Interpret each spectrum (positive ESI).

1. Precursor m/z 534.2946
86.0963 = 121 (C5H12N+) / 104.1068 = 1000 (C5H14NO+) / 119.0853 = 137 (C9H11+) / 120.0886 = 89 / 184.0730 = 73 /
475.2225 = 156 (C21H41KO7P+ (loss of C3H9N)) / 534.2968 = 59 (precursor)
What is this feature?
Probably LPC 16:0, C24H50NO7P, as [M+K]+. It comes off at 15.9 min.

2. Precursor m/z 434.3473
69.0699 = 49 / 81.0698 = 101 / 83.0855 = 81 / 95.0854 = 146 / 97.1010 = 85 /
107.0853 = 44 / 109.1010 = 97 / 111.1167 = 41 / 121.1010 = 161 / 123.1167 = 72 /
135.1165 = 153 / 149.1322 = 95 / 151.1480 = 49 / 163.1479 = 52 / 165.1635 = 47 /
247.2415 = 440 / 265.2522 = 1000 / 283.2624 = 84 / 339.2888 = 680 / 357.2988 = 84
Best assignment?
C23H48NO6+; most likely C23H44O6 as [M+NH4]+. No structure assigned. Some main peaks are unassigned, so the spectrum may be mixed. It comes off at 15.9 min.

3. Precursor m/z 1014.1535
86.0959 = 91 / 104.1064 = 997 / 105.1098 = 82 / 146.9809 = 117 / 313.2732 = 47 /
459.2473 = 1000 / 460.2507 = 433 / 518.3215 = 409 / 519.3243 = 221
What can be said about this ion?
Low-mass fragments fit 104.1064 C5H14NO+, 86.0959 C5H12N+. Formula: undetermined. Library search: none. It comes off at 15.9 min.

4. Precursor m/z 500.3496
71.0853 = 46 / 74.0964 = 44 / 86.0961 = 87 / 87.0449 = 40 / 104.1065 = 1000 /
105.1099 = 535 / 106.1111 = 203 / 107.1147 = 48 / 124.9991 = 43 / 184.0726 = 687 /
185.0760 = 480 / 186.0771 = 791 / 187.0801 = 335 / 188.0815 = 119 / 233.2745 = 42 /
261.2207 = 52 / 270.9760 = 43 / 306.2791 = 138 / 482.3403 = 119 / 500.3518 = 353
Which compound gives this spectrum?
Low-mass fragments fit 104.1065 C5H14NO+, 86.0961 C5H12N+. Formula: undetermined. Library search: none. It comes off at 16.0 min.

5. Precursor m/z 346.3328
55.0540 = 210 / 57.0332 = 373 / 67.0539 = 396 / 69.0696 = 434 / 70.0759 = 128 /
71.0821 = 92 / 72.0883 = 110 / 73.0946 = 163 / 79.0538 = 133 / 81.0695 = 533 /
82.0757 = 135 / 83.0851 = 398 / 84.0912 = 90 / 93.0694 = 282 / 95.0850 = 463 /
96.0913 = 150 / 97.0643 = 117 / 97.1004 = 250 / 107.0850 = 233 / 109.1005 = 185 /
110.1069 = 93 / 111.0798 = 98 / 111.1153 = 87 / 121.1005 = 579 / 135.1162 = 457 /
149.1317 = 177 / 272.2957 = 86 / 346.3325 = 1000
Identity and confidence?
Low-mass fragments fit 135.1162 C10H15+, 121.1005 C9H13+, 111.0798 C7H11O+, 109.1005 C8H13+, 107.0850 C8H11+, 97.1004 C7H13+, 97.0643 C6H9O+, 95.0850 C7H11+, 93.0694 C7H9+, 83.0851 C6H11+, 81.0695 C6H9+, 79.0538 C6H7+, 69.0696 C5H9+, 67.0539 C5H7+, 57.0332 C3H5O+, 55.0540 C4H7+. Formula candidates: C20H44NO3+, score 0.42. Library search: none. It comes off at 16.0 min.

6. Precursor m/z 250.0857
104.0492 = 70 (C7H6N+) / 105.0331 = 1000 (C7H5O+) / 177.0694 = 81 (C14H9+ (loss of C2H3NO2)) / 182.0956 = 51 / 203.0721 = 42 /
204.0801 = 376 (C15H10N+ (loss of CH2O2)) / 222.0909 = 54 (C15H12NO+ (loss of CO)) / 232.0750 = 750 (C16H10NO+ (loss of H2O)) / 250.0855 = 127 (precursor)
What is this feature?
[M+H]+ of C16H11NO2; best candidate, uncertain: 2-Cyano-3,3-diphenylacrylic acid, N#CC(C(=O)O)=C(c1ccccc1)c1ccccc1. It comes off at 16.0 min.
Candidates for C16H11NO2 [M+H]+, with the chance of each: 2-Cyano-3,3-diphenylacrylic acid, N#CC(C(=O)O)=C(c1ccccc1)c1ccccc1, p=67%; none of these, p=33%

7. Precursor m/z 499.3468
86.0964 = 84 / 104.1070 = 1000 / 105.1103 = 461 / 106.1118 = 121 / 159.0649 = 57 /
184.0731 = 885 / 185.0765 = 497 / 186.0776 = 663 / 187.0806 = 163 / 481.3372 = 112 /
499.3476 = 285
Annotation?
Low-mass fragments fit 159.0649 C7H11O4+, 104.1070 C5H14NO+, 86.0964 C5H12N+. Formula: undetermined. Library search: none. It comes off at 15.9 min.

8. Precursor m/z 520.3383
86.0963 = 82 (C5H12N+) / 104.1069 = 837 (C5H14NO+) / 105.1102 = 64 / 184.0730 = 1000 (C5H15NO4P+) / 461.2534 = 131 /
502.3280 = 41 (C26H49NO6P+ (loss of H2O)) / 520.3362 = 129 (precursor)
What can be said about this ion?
Tentatively the lipid LPC 18:2 (C26H50NO7P, [M+H]+). It comes off at 16.0 min.

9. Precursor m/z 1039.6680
86.0960 = 173 (C5H12N+) / 92.0697 = 60 (C3H10NO2+) / 104.1068 = 1000 (C5H14NO+) / 110.0873 = 54 / 146.9813 = 289 /
173.0135 = 54 / 184.0729 = 656 (C5H15NO4P+) / 218.9130 = 58 / 247.0403 = 65 / 339.2891 = 89 (C21H39O3+) /
386.1565 = 58 (C14H29NO9P+) / 389.8406 = 65 / 459.2487 = 518 / 485.2644 = 332 / 496.3362 = 225 /
518.3204 = 248 / 544.3388 = 486
Identity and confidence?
Tentatively the lipid LPC 18:2 (C26H50NO7P, [2M+H]+). This ion alone may not settle the call. It comes off at 16.0 min.

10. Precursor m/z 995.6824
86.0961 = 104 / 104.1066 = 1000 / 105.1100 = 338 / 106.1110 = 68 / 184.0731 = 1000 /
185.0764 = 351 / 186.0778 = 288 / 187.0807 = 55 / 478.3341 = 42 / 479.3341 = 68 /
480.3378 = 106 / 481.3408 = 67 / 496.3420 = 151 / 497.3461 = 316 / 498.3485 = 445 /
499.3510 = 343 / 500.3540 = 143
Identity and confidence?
Low-mass fragments fit 104.1066 C5H14NO+, 86.0961 C5H12N+. Formula: undetermined. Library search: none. It comes off at 16.0 min.

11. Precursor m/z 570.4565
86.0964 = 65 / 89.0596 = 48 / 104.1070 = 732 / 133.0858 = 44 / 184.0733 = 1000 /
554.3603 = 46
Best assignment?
Low-mass fragments fit 104.1070 C5H14NO+, 86.0964 C5H12N+. Formula: undetermined. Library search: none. It comes off at 16.0 min.

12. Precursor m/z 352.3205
55.0541 = 85 (C4H7+) / 57.0698 = 179 (C4H9+) / 67.0541 = 418 (C5H7+) / 69.0697 = 188 (C5H9+) / 71.0854 = 122 (C5H11+) /
81.0697 = 921 (C6H9+) / 83.0854 = 215 (C6H11+) / 93.0698 = 83 (C7H9+) / 95.0853 = 1000 (C7H11+) / 97.1010 = 146 (C7H13+) /
99.0437 = 693 (C5H7O2+) / 105.0698 = 63 (C8H9+) / 107.0855 = 83 (C8H11+) / 109.1009 = 625 (C8H13+) / 121.1009 = 146 (C9H13+) /
123.1164 = 403 (C9H15+) / 133.1012 = 83 (C10H13+) / 135.1165 = 121 (C10H15+) / 137.1321 = 202 (C10H17+) / 141.1269 = 88 (C9H17O+) /
149.1322 = 96 (C11H17+) / 151.1484 = 67 (C11H19+) / 161.1320 = 123 (C12H17+) / 163.1478 = 96 (C12H19+) / 173.1323 = 103 (C13H17+) /
296.1838 = 86 / 317.2831 = 80 (C22H37O+ (loss of H2O + NH3)) / 335.2939 = 369 (C22H39O2+ (loss of NH3))
Which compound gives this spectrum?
C22H42NO2+; most likely C22H38O2 as [M+NH4]+. No structure assigned. Class: Fatty Acyls. It comes off at 16.0 min.

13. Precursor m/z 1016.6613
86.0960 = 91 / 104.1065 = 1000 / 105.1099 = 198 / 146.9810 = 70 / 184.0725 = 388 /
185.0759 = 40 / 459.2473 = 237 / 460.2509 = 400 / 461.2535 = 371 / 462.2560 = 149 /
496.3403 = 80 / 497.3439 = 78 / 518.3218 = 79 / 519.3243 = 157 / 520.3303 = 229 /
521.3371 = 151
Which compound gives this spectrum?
Low-mass fragments fit 104.1065 C5H14NO+, 86.0960 C5H12N+. Formula: undetermined. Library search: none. It comes off at 16.0 min.

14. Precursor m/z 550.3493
86.0963 = 47 (C5H12N+) / 104.1068 = 207 (C5H14NO+) / 184.0730 = 1000 (C5H15NO4P+) / 221.0841 = 95 / 225.0425 = 45 /
239.0946 = 78 / 491.3004 = 108
Identity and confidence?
C27H53NO8P+; most likely C27H52NO8P as [M+H]+. No structure assigned. Class: Glycerophospholipids. It comes off at 16.0 min.
Candidates for C27H53NO8P [M+H]+, with the chance of each: CCCCCCCCC=CCCCCCCCC(=O)OCC(COP(=O)(O)OCC[N+](C)(C)C)OC=O, p=18%; CCCCCCCCC=CCCCCCCCC(=O)OC(COC=O)COP(=O)(O)OCC[N+](C)(C)C, p=6%; none of these, p=76%

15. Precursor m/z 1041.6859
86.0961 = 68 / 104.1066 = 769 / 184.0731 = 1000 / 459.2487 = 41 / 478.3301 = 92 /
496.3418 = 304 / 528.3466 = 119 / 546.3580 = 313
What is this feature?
Low-mass fragments fit 104.1066 C5H14NO+, 86.0961 C5H12N+. Formula: undetermined. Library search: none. It comes off at 15.9 min.

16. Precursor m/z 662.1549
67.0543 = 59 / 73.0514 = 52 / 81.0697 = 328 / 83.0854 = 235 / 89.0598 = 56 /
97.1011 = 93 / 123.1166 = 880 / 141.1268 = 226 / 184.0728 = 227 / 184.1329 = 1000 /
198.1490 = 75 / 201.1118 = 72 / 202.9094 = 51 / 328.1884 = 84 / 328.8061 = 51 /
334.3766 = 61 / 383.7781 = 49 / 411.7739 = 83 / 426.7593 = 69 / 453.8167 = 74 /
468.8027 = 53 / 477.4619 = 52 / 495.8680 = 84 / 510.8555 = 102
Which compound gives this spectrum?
Low-mass fragments fit 141.1268 C9H17O+, 123.1166 C9H15+, 97.1011 C7H13+, 89.0598 C4H9O2+, 83.0854 C6H11+, 81.0697 C6H9+, 67.0543 C5H7+. Formula candidates: C26H32NO19+, score 0.26. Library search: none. It comes off at 16.0 min.

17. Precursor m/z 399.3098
55.0542 = 134 (C4H7+) / 57.0335 = 168 (C3H5O+) / 57.0698 = 205 (C4H9+) / 67.0541 = 234 (C5H7+) / 69.0698 = 427 (C5H9+) /
71.0854 = 169 (C5H11+) / 81.0697 = 539 (C6H9+) / 83.0854 = 521 (C6H11+) / 85.1011 = 119 (C6H13+) / 93.0697 = 120 (C7H9+) /
95.0854 = 706 (C7H11+) / 97.0645 = 92 (C6H9O+) / 97.1010 = 527 (C7H13+) / 107.0853 = 157 (C8H11+) / 109.1010 = 504 (C8H13+) /
111.0802 = 93 (C7H11O+) / 111.1166 = 202 (C8H15+) / 117.0544 = 863 (C5H9O3+) / 121.1009 = 543 (C9H13+) / 123.1165 = 220 (C9H15+) /
135.1166 = 524 (C10H15+) / 139.1115 = 92 (C9H15O+) / 149.1322 = 294 (C11H17+) / 151.1480 = 102 (C11H19+) / 163.1479 = 157 (C12H19+) /
247.2418 = 403 (C18H31+) / 265.2525 = 790 (C18H33O+) / 339.2896 = 1000 (C21H39O3+ (loss of C2H4O2))
Which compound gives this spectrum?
Best ion formula, uncertain: C23H43O5+. It comes off at 16.0 min.

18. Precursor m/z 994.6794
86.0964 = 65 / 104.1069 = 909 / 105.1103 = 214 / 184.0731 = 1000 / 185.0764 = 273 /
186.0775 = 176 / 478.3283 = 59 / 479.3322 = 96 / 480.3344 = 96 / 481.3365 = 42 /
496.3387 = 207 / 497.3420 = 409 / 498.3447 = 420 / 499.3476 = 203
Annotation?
Low-mass fragments fit 104.1069 C5H14NO+, 86.0964 C5H12N+. Formula: undetermined. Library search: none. It comes off at 16.0 min.

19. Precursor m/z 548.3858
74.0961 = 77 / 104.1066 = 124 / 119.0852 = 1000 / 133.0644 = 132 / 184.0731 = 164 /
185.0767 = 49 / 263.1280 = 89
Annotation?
Low-mass fragments fit 119.0852 C9H11+, 104.1066 C5H14NO+, 74.0961 C4H12N+. Formula: undetermined. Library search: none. It comes off at 15.9 min.

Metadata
Organism: Homo sapiens
Instrument: Orbitrap Eclipse
Material: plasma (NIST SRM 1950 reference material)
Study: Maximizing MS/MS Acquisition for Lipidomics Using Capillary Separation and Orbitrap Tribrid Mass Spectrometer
